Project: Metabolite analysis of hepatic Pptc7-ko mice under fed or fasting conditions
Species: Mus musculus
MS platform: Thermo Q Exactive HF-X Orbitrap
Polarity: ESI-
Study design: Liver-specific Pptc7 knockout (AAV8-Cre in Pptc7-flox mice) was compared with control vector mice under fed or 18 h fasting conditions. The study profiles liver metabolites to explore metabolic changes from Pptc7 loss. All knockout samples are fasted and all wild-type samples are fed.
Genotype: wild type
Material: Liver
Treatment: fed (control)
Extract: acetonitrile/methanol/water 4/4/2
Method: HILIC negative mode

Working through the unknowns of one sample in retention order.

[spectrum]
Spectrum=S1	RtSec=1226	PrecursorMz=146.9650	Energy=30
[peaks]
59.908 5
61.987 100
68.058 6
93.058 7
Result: Reads as inorganic or metal-containing ion. Estimated probability 0.65.

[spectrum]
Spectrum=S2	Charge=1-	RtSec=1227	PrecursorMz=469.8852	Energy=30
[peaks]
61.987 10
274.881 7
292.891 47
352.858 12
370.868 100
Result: Reads as inorganic or metal-containing ion. Estimated probability 0.80.

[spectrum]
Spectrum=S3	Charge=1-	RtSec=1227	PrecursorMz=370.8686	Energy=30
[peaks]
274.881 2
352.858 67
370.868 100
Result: Reads as inorganic or metal-containing ion. Estimated probability 0.80.

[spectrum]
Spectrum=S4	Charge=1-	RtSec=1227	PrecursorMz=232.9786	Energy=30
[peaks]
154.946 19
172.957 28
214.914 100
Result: Reads as inorganic or metal-containing ion. Estimated probability 0.80. The spectrum may be mixed.

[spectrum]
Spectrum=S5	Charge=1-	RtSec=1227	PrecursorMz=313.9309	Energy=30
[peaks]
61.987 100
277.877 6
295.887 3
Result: Reads as inorganic or metal-containing ion. Estimated probability 0.80.

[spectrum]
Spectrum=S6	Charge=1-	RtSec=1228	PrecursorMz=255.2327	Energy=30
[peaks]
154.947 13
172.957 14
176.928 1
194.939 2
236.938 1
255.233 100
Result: Ion formula probably C16H31O2-.

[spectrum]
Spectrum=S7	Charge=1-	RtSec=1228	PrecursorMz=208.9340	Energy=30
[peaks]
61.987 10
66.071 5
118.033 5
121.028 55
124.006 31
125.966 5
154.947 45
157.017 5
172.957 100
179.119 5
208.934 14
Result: Reads as metal adduct ion. Estimated probability 0.69.

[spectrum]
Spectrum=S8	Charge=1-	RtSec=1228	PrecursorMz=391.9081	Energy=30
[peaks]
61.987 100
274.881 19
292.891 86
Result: Reads as inorganic or metal-containing ion. Estimated probability 0.80.

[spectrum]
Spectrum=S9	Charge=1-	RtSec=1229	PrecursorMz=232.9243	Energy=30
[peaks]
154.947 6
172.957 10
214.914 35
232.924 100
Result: Reads as inorganic or metal-containing ion. Estimated probability 0.80.

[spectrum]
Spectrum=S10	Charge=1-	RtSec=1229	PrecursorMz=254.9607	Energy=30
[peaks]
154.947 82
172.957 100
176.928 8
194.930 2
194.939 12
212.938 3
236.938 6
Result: Reads as inorganic or metal-containing ion. Estimated probability 0.80. The spectrum may be mixed.

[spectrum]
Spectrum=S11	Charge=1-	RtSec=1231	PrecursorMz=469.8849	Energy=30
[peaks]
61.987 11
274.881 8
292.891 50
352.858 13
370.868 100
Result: Reads as inorganic or metal-containing ion. Estimated probability 0.80.

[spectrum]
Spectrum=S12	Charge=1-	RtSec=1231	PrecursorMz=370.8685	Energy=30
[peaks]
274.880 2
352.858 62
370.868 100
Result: Reads as inorganic or metal-containing ion. Estimated probability 0.80.

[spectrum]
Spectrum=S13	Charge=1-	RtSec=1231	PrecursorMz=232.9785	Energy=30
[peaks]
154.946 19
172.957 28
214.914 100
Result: Reads as inorganic or metal-containing ion. Estimated probability 0.80. The spectrum may be mixed.

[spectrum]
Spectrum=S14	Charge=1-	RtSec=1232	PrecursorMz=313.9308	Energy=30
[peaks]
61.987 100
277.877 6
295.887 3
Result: Reads as inorganic or metal-containing ion. Estimated probability 0.80.

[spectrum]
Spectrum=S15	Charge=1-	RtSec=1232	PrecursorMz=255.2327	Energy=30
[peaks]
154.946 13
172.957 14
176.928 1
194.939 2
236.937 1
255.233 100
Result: Ion formula probably C16H31O2-.

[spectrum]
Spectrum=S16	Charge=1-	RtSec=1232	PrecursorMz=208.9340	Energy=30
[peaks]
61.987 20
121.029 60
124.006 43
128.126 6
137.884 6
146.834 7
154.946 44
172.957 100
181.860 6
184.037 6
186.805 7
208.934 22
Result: Reads as metal adduct ion. Estimated probability 0.69.

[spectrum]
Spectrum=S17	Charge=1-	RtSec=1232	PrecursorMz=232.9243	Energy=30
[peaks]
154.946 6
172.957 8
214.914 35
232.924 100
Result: Reads as inorganic or metal-containing ion. Estimated probability 0.80.

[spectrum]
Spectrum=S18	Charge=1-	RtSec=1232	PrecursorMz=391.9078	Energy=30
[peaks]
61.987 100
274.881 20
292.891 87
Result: Reads as inorganic or metal-containing ion. Estimated probability 0.80.

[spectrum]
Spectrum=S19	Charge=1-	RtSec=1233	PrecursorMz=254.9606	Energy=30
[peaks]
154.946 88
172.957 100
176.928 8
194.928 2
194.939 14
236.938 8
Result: Reads as inorganic or metal-containing ion. Estimated probability 0.80. The spectrum may be mixed.

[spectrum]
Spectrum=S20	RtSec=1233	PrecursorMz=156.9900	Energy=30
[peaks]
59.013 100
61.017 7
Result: Neutral losses: H3PO4 to 59.013. No formula scored well. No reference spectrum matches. The spectrum may be mixed.

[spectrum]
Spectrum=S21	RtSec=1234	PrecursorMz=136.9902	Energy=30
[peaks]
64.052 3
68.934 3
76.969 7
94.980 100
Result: Ion formula probably C3H5O4S-. Estimated probability 0.50.
Annotated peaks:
- 76.969 CHO2S- (C2H4O2 lost)
- 94.980 CH3O3S- (C2H2O lost)

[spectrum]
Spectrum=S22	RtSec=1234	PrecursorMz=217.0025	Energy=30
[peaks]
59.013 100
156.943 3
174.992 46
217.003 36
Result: Neutral losses: C2H2O to 174.992. Candidate ion formulas, none certain: C4H11O6P2- 0.83. The first would be C4H12O6P2 as [M-H]-. If C4H11O6P2-: peaks explained: 174.992 C2H9O5P2-, 59.013 C2H3O2-. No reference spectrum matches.
